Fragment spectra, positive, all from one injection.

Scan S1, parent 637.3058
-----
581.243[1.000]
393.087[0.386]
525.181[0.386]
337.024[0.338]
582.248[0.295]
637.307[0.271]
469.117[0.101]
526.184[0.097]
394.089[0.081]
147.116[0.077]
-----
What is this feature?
Ion formula probably C33H51O8P2+. Retention 488 s.
Assigned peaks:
147.116 C11H15+
393.087 C15H23O8P2+
469.117 C21H27O8P2+
525.181 C25H35O8P2+
581.243 C29H43O8P2+ (C4H8 lost)
637.307 C33H51O8P2+ (precursor)
Candidates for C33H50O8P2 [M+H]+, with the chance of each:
CC(C)(C)c1ccc(OP2(=O)OCC3(CO2)COP(=O)(Oc2ccc(C(C)(C)C)cc2C(C)(C)C)OC3)c(C(C)(C)C)c1 (0.47)
none of these (0.53)

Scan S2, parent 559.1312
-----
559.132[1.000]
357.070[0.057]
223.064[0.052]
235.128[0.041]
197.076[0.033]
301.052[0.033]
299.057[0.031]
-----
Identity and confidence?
Likely siloxane background ion. A better scan would help confirm this. Retention 497 s.

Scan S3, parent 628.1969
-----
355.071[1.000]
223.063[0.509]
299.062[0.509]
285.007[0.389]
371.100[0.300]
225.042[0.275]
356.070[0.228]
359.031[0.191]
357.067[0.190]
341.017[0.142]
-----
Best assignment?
Likely siloxane background ion. Retention 530 s.

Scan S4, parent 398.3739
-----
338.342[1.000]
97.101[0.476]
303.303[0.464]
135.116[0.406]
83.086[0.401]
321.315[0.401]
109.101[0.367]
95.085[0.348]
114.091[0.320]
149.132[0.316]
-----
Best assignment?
By mass alone: 149.132 C11H17+, 114.091 C6H12NO+, 109.101 C8H13+, 97.101 C7H13+, 95.085 C7H11+, 83.086 C6H11+. Ranked ion formulas (unconfirmed): C23H48N3O2+, score 0.30. Retention 549 s.

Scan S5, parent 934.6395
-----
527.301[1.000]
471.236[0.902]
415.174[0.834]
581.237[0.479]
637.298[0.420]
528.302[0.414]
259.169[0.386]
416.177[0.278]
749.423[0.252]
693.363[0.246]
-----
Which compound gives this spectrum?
Ion formula probably C56H88NO10+. A better scan would help confirm this. Retention 565 s.
Assigned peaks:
259.169 C17H23O2+
415.174 C23H27O7+
471.236 C27H35O7+
581.237 C32H37O10+
637.298 C36H45O10+
693.363 C40H53O10+
749.423 C44H61O10+

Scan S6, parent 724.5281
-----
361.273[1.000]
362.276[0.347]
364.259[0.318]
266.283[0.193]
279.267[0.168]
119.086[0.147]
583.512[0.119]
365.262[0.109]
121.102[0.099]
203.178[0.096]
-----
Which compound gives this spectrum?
A weak lead: PE O-36:5, C41H74NO7P, [M+H]+. Retention 575 s.
Assigned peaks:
119.086 C9H11+
203.178 C15H23+
266.283 C18H36N+
279.267 C19H35O+
361.273 C23H37O3+
364.259 C18H39NO4P+

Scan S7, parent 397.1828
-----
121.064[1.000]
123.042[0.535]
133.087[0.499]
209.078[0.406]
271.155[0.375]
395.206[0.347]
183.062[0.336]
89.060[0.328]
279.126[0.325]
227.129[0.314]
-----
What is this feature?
By mass alone: 89.060 C4H9O2+. Retention 605 s.

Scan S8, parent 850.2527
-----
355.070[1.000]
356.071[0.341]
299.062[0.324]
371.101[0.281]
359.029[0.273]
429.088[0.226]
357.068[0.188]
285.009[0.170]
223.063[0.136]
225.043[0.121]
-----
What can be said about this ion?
Likely siloxane background ion. Retention 611 s.

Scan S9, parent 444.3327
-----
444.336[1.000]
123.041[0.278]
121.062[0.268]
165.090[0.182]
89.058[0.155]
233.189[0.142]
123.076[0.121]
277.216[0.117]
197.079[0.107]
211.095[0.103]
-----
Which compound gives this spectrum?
The ion is C24H46NO6+. A better scan would help confirm this. Retention 618 s.

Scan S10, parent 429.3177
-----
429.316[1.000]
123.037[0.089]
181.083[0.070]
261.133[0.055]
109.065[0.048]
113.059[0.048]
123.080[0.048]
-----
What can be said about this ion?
Ion formula probably C24H45O6+. A better scan would help confirm this. Retention 618 s.
Assigned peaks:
109.065 C7H9O+
113.059 C6H9O2+
123.080 C8H11O+
261.133 C12H21O6+
429.316 C24H45O6+ (precursor)

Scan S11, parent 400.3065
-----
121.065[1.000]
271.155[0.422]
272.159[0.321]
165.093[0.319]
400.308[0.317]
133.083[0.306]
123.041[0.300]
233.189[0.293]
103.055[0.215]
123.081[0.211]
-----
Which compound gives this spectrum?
Ion C22H42NO5+, likely [M+NH4]+ of C22H38O5; structure open. A better scan would help confirm this. Retention 634 s.
Assigned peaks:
103.055 C8H7+
121.065 C8H9O+
123.081 C8H11O+
271.155 C14H23O5+
400.308 C22H42NO5+ (precursor)
Candidates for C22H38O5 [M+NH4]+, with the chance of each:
Triton X-45(n=4), CC(C)(C)CC(C)(C)c1ccc(OCCOCCOCCOCCO)cc1 (0.37)
none of these (0.63)

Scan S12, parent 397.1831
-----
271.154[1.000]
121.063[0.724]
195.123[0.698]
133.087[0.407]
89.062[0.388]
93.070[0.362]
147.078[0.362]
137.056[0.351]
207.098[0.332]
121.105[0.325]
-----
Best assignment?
Ion C18H30NaO8+, likely [M+Na]+ of C18H30O8; structure open. A better scan would help confirm this. Retention 638 s.
Assigned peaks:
93.070 C7H9+
121.063 C8H9O+
133.087 C6H13O3+
137.056 C6H10NaO2+
147.078 C8H12NaO+
195.123 C8H19O5+
207.098 C10H16NaO3+
271.154 C14H23O5+

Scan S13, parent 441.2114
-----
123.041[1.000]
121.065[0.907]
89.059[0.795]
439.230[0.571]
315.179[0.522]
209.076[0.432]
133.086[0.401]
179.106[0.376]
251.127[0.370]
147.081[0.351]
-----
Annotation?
By mass alone: 133.086 C6H13O3+, 121.065 C8H9O+, 89.059 C4H9O2+. Retention 648 s.

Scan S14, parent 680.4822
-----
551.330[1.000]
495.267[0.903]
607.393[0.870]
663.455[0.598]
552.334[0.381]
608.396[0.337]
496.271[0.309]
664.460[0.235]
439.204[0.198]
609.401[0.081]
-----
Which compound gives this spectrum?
[M+NH4]+ of C42H63O4P, probably Tris(2,4-di-tert-butylphenyl)phosphate, CC(C)(C)c1ccc(OP(=O)(Oc2ccc(C(C)(C)C)cc2C(C)(C)C)Oc2ccc(C(C)(C)C)cc2C(C)(C)C)c(C(C)(C)C)c1. Retention 654 s.
Assigned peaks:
439.204 C26H32O4P+
495.267 C30H40O4P+
551.330 C34H48O4P+
607.393 C38H56O4P+ (C4H11N lost)
663.455 C42H64O4P+ (NH3 lost)
Candidates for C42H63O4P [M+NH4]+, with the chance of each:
Tris(2,4-di-tert-butylphenyl)phosphate, CC(C)(C)c1ccc(OP(=O)(Oc2ccc(C(C)(C)C)cc2C(C)(C)C)Oc2ccc(C(C)(C)C)cc2C(C)(C)C)c(C(C)(C)C)c1 (0.80)
none of these (0.20)

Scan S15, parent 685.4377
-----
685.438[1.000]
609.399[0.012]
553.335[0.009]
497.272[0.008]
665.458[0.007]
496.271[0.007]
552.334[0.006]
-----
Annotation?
Ion formula probably C42H63NaO4P+. Another ion of the same compound would help confirm this. Retention 656 s.

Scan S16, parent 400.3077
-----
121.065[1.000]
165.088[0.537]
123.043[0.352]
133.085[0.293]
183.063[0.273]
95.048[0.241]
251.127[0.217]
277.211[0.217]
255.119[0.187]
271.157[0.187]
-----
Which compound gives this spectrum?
Ion C22H42NO5+, likely [M+NH4]+ of C22H38O5; structure open. A better scan would help confirm this. Retention 664 s.
Assigned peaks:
95.048 C6H7O+
121.065 C8H9O+
123.043 C7H7O2+
183.063 C9H11O4+
Candidates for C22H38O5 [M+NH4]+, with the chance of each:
Triton X-45(n=4), CC(C)(C)CC(C)(C)c1ccc(OCCOCCOCCOCCO)cc1 (0.26)
none of these (0.74)

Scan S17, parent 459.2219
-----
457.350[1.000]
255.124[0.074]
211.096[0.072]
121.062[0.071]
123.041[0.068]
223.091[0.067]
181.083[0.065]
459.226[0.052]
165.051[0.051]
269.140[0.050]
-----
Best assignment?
Likely magnesium adduct ion: MgC16H38N3O8Cl+. A better scan would help confirm this. Retention 673 s.

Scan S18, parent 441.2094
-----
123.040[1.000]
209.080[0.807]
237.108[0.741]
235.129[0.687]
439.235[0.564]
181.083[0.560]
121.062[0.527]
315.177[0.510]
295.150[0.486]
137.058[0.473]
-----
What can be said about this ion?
Ion C20H34NaO9+, likely [M+Na]+ of C20H34O9; structure open. A better scan would help confirm this. Retention 677 s.
Assigned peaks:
121.062 C6H10NaO+
123.040 C5H8NaO2+
137.058 C8H9O2+
181.083 C8H14NaO3+
209.080 C11H13O4+
235.129 C12H20NaO3+
237.108 C11H18NaO4+
295.150 C14H24NaO5+
315.177 C14H28NaO6+

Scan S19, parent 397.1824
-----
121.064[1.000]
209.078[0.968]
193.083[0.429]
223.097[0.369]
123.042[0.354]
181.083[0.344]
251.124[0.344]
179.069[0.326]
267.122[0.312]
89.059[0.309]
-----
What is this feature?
Ion formula probably C18H30NaO8+. A better scan would help confirm this. Retention 680 s.
Assigned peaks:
89.059 C4H9O2+
121.064 C8H9O+
123.042 C5H8NaO2+
179.069 C10H11O3+
181.083 C8H14NaO3+
193.083 C9H14NaO3+
209.078 C9H14NaO4+
223.097 C12H15O4+
251.124 C12H20NaO4+
267.122 C14H19O5+
Candidates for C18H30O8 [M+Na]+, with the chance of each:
tetraethyl hexane-1,1,6,6-tetracarboxylate, CCOC(=O)C(CCCCC(C(=O)OCC)C(=O)OCC)C(=O)OCC (0.27)
none of these (0.73)

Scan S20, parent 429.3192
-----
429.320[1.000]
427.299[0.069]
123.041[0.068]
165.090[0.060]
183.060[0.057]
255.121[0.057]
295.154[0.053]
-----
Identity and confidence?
Ion formula probably C24H45O6+. A better scan would help confirm this. Retention 684 s.

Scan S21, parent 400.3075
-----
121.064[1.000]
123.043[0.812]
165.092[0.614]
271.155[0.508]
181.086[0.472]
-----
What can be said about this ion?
[M+NH4]+ of C22H38O5; best candidate, uncertain: Triton X-45(n=4), CC(C)(C)CC(C)(C)c1ccc(OCCOCCOCCOCCO)cc1. A better scan would help confirm this. Retention 699 s.
Assigned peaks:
121.064 C8H9O+
123.043 C7H7O2+
181.086 C10H13O3+
271.155 C14H23O5+
Candidates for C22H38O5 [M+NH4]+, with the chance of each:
Triton X-45(n=4), CC(C)(C)CC(C)(C)c1ccc(OCCOCCOCCOCCO)cc1 (0.54)
none of these (0.46)

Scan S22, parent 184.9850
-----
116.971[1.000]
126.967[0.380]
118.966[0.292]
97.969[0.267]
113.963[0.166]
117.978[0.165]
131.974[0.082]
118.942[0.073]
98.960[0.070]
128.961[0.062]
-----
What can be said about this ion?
Likely inorganic or metal-containing ion. Retention 733 s.

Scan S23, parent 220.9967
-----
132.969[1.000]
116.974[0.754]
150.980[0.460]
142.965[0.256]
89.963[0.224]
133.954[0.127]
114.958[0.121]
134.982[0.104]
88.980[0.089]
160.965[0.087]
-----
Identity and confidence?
Likely inorganic or metal-containing ion. Retention 741 s.

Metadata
Sample origin: Homo sapiens
Mass spectrometer: maXis
This injection: treatment: storage in fridge for 24 hours; material: urine
Data set: Urine Storage Study 5.16.22
Tags: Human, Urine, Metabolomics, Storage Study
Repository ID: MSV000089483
